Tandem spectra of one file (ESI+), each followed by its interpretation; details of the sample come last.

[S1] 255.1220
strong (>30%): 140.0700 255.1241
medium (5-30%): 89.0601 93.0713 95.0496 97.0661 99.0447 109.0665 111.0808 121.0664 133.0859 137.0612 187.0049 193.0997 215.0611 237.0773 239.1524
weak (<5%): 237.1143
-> Best ion formula, uncertain: C13H19O5+. This spectrum alone may not be enough to confirm it. Retention 50 s.

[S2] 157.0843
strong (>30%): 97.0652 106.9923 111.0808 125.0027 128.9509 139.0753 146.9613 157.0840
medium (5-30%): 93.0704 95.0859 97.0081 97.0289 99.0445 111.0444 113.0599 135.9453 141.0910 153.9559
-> Best ion formula, uncertain: C6H14NaO3+. This spectrum alone may not be enough to confirm it. Much of the strong signal is not assigned to this ion. Retention 50 s.

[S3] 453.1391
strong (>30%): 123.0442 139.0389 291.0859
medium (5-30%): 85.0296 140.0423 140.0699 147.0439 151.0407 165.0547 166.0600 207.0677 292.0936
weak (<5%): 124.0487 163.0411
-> Tentatively Catechin 7-O-glucopyranoside, OCC1OC(Oc2cc(O)c3c(c2)OC(c2ccc(O)c(O)c2)C(O)C3)C(O)C(O)C1O or a related isomer (C21H24O11, [M+H]+). Likely class: Flavonoids. Retention 51 s.
Assigned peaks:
- 123.0442 C7H7O2+
- 139.0389 C7H7O3+
- 147.0439 C9H7O2+
- 165.0547 C9H9O3+
- 291.0859 C15H15O6+ (C6H10O5 lost)
Possible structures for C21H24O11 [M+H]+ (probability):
- 50% Catechin 7-O-glucopyranoside, OCC1OC(Oc2cc(O)c3c(c2)OC(c2ccc(O)c(O)c2)C(O)C3)C(O)C(O)C1O
- 17% Catechin-5-O-glucoside, OCC1OC(Oc2cc(O)cc3c2CC(O)C(c2ccc(O)c(O)c2)O3)C(O)C(O)C1O
- 7% Catechin 4'-O-glucopyranoside, OCC1OC(Oc2ccc(C3Oc4cc(O)cc(O)c4CC3O)cc2O)C(O)C(O)C1O
- 5% Catechin 3'-glucoside, OCC1OC(Oc2cc(C3Oc4cc(O)cc(O)c4CC3O)ccc2O)C(O)C(O)C1O
- 21% not listed

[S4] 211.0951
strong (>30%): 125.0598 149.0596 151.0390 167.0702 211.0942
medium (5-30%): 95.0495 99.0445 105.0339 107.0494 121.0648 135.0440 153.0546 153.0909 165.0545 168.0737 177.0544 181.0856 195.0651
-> Best ion formula, uncertain: C11H15O4+. This scan alone may not settle the call. Retention 51 s.
Assigned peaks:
- 95.0495 C6H7O+ (C5H8O3 lost)
- 99.0445 C5H7O2+ (C6H8O2 lost)
- 105.0339 C7H5O+ (C4H10O3 lost)
- 107.0494 C7H7O+ (C4H8O3 lost)
- 121.0648 C8H9O+ (C3H6O3 lost)
- 125.0598 C7H9O2+ (C4H6O2 lost)
- 135.0440 C8H7O2+ (C3H8O2 lost)
- 149.0596 C9H9O2+ (C2H6O2 lost)
- 151.0390 C8H7O3+ (C3H8O lost)
- 153.0546 C8H9O3+ (C3H6O lost)
- 165.0545 C9H9O3+ (C2H6O lost)
- 167.0702 C9H11O3+ (C2H4O lost)
- 177.0544 C10H9O3+ (CH6O lost)
- 181.0856 C10H13O3+ (CH2O lost)
- 195.0651 C10H11O4+ (CH4 lost)
- 211.0942 C11H15O4+ (precursor)

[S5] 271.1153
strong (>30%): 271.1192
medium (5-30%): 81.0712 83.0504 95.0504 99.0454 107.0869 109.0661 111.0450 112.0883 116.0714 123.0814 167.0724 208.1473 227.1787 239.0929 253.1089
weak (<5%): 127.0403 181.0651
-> Formula: undetermined. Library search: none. Retention 52 s.

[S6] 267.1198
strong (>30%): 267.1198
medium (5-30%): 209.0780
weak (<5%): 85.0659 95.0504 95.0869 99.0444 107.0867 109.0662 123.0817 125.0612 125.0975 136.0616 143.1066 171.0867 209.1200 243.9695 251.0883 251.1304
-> C12H20NaO5+; most likely C12H20O5 as [M+Na]+. No structure assigned. Retention 52 s.

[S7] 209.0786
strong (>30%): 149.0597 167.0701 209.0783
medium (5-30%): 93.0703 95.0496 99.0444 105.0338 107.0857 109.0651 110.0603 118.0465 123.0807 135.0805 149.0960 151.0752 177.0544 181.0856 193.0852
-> Best ion formula, uncertain: C9H14NaO4+. This scan alone may not settle the call. Retention 52 s.
Assigned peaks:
- 93.0703 C7H9+ (C2H5NaO4 lost)
- 95.0496 C6H7O+ (C3H7NaO3 lost)
- 99.0444 C5H7O2+ (C4H7NaO2 lost)
- 105.0338 C7H5O+ (C2H9NaO3 lost)
- 107.0857 C8H11+ (CH3NaO4 lost)
- 109.0651 C7H9O+ (C2H5NaO3 lost)
- 149.0597 C9H9O2+ (H5NaO2 lost)
- 151.0752 C9H11O2+ (H3NaO2 lost)
- 167.0701 C9H11O3+ (H3NaO lost)
- 209.0783 C9H14NaO4+ (precursor)

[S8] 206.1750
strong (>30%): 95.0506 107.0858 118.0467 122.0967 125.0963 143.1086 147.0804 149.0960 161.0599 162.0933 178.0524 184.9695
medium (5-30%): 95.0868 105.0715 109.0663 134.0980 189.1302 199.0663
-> Best ion formula, uncertain: C10H24NO3+. Much of the strong signal is not assigned to this ion. Retention 52 s.

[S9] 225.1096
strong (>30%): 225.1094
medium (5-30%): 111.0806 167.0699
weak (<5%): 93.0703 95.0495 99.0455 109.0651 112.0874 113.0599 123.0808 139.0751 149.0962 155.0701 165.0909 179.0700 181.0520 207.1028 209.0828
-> Best ion formula, uncertain: C10H18NaO4+. This scan alone may not settle the call. Retention 54 s.

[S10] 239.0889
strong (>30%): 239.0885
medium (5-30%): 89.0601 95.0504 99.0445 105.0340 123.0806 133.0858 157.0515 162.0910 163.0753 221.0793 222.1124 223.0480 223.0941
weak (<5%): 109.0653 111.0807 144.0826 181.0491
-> Best ion formula, uncertain: C10H16NaO5+. This scan alone may not settle the call. Retention 54 s.

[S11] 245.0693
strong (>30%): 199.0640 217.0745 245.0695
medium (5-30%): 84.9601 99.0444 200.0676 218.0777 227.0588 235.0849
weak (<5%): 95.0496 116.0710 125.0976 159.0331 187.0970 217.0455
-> Reads as metal adduct ion. This scan alone may not settle the call. Retention 54 s.

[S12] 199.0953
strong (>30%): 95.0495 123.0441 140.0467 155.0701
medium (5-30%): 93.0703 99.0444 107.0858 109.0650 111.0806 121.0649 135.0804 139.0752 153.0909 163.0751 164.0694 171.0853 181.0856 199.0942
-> C10H15O4+; most likely C10H14O4 as [M+H]+. No structure assigned. This scan alone may not settle the call. Retention 55 s.
Assigned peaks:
- 93.0703 C7H9+ (C3H6O4 lost)
- 95.0495 C6H7O+ (C4H8O3 lost)
- 99.0444 C5H7O2+ (C5H8O2 lost)
- 107.0858 C8H11+ (C2H4O4 lost)
- 109.0650 C7H9O+ (C3H6O3 lost)
- 111.0806 C7H11O+ (C3H4O3 lost)
- 121.0649 C8H9O+ (C2H6O3 lost)
- 123.0441 C7H7O2+ (C3H8O2 lost)
- 139.0752 C8H11O2+ (C2H4O2 lost)
- 140.0467 C7H8O3+•
- 155.0701 C8H11O3+ (C2H4O lost)
- 163.0751 C10H11O2+ (2 H2O lost)
- 181.0856 C10H13O3+ (H2O lost)
- 199.0942 C10H15O4+ (precursor)

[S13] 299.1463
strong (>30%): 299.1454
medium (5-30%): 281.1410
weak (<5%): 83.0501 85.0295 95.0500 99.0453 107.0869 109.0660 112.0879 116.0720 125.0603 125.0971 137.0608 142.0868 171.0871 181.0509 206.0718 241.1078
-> Best ion formula, uncertain: C13H24NaO6+. This scan alone may not settle the call. Retention 55 s.

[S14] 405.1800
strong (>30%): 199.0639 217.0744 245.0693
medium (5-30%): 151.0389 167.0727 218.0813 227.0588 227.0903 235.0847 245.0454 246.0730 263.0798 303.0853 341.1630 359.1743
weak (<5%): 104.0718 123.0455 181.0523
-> Formula candidates: C16H29N4O6S+ 0.15. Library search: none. Retention 56 s.

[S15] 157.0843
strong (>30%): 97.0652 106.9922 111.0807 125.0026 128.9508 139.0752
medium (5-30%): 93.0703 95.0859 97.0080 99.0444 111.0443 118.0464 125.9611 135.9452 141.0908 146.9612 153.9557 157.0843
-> Best ion formula, uncertain: C6H14NaO3+. This spectrum alone may not be enough to confirm it. Much of the strong signal is not assigned to this ion. Retention 56 s.

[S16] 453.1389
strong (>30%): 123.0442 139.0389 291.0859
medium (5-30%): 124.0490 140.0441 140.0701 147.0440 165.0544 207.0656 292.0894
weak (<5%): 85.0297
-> Tentatively Catechin 7-O-glucopyranoside, OCC1OC(Oc2cc(O)c3c(c2)OC(c2ccc(O)c(O)c2)C(O)C3)C(O)C(O)C1O or a related isomer (C21H24O11, [M+H]+). Retention 56 s.
Assigned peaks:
- 123.0442 C7H7O2+
- 139.0389 C7H7O3+
- 147.0440 C9H7O2+
- 165.0544 C9H9O3+
- 207.0656 C11H11O4+
- 291.0859 C15H15O6+ (C6H10O5 lost)
Possible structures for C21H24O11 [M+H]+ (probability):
- 50% Catechin 7-O-glucopyranoside, OCC1OC(Oc2cc(O)c3c(c2)OC(c2ccc(O)c(O)c2)C(O)C3)C(O)C(O)C1O
- 17% Catechin-5-O-glucoside, OCC1OC(Oc2cc(O)cc3c2CC(O)C(c2ccc(O)c(O)c2)O3)C(O)C(O)C1O
- 7% Catechin 4'-O-glucopyranoside, OCC1OC(Oc2ccc(C3Oc4cc(O)cc(O)c4CC3O)cc2O)C(O)C(O)C1O
- 5% Catechin 3'-glucoside, OCC1OC(Oc2cc(C3Oc4cc(O)cc(O)c4CC3O)ccc2O)C(O)C(O)C1O
- 21% not listed

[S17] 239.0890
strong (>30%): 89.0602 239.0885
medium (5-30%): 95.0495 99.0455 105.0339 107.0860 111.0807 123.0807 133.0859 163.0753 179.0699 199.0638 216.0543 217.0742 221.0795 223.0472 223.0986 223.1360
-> Best ion formula, uncertain: C10H16NaO5+. Retention 60 s.

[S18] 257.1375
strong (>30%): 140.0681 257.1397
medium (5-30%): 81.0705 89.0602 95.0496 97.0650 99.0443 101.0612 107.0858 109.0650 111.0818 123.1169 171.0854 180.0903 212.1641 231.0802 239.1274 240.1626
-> Best ion formula, uncertain: C13H21O5+. This spectrum alone may not be enough to confirm it. Retention 63 s.

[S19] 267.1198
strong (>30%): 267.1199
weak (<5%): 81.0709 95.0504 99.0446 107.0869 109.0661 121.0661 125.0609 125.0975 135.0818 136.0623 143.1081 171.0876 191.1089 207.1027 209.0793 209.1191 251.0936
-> C12H20NaO5+; most likely C12H20O5 as [M+Na]+. No structure assigned. Retention 64 s.

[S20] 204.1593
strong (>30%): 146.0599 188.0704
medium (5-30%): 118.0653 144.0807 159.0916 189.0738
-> Best ion formula, uncertain: C10H22NO3+. This spectrum alone may not be enough to confirm it. Much of the strong signal is not assigned to this ion. Retention 64 s.

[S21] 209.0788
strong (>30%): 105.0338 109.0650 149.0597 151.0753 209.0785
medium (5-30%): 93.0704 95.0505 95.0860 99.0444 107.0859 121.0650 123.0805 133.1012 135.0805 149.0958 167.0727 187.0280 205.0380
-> C9H14NaO4+; most likely C9H14O4 as [M+Na]+. No structure assigned. This scan alone may not settle the call. Retention 64 s.
Assigned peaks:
- 93.0704 C7H9+ (C2H5NaO4 lost)
- 95.0860 C7H11+ (C2H3NaO4 lost)
- 99.0444 C5H7O2+ (C4H7NaO2 lost)
- 105.0338 C7H5O+ (C2H9NaO3 lost)
- 107.0859 C8H11+ (CH3NaO4 lost)
- 109.0650 C7H9O+ (C2H5NaO3 lost)
- 121.0650 C8H9O+ (CH5NaO3 lost)
- 149.0597 C9H9O2+ (H5NaO2 lost)
- 151.0753 C9H11O2+ (H3NaO2 lost)
- 209.0785 C9H14NaO4+ (precursor)

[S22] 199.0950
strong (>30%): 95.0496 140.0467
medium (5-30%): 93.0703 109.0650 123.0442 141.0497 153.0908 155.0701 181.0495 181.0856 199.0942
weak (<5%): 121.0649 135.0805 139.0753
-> Best ion formula, uncertain: C10H15O4+. This scan alone may not settle the call. Retention 65 s.
Assigned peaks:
- 93.0703 C7H9+ (C3H6O4 lost)
- 95.0496 C6H7O+ (C4H8O3 lost)
- 109.0650 C7H9O+ (C3H6O3 lost)
- 121.0649 C8H9O+ (C2H6O3 lost)
- 123.0442 C7H7O2+ (C3H8O2 lost)
- 139.0753 C8H11O2+ (C2H4O2 lost)
- 140.0467 C7H8O3+•
- 155.0701 C8H11O3+ (C2H4O lost)
- 181.0856 C10H13O3+ (H2O lost)
- 199.0942 C10H15O4+ (precursor)

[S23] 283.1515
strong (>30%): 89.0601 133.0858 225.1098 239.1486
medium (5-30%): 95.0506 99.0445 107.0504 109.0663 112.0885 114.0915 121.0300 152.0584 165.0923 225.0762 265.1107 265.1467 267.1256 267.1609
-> Fragments with one fitting formula: 114.0915 C6H12NO+, 99.0445 C5H7O2+, 89.0601 C4H9O2+. Formula: undetermined. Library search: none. Retention 65 s.

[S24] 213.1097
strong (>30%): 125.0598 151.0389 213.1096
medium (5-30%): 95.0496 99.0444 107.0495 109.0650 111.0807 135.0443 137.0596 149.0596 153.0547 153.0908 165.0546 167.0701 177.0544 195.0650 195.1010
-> Best ion formula, uncertain: C9H18NaO4+. This spectrum alone may not be enough to confirm it. Retention 66 s.

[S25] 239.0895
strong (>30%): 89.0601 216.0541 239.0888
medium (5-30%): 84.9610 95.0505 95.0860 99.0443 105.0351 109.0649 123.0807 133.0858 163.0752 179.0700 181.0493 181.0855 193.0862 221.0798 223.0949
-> Neutral losses: H2O to 221.0798. Fragments with one fitting formula: 109.0649 C7H9O+, 99.0443 C5H7O2+, 95.0860 C7H11+, 89.0601 C4H9O2+. Formula: undetermined. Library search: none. Retention 66 s.

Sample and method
Listed for the study as a whole: Homo sapiens, environmental samples
MS platform: Orbitrap (Q-Exactive)
Study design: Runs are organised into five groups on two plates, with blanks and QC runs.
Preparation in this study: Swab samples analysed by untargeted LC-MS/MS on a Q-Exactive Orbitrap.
Material: swab
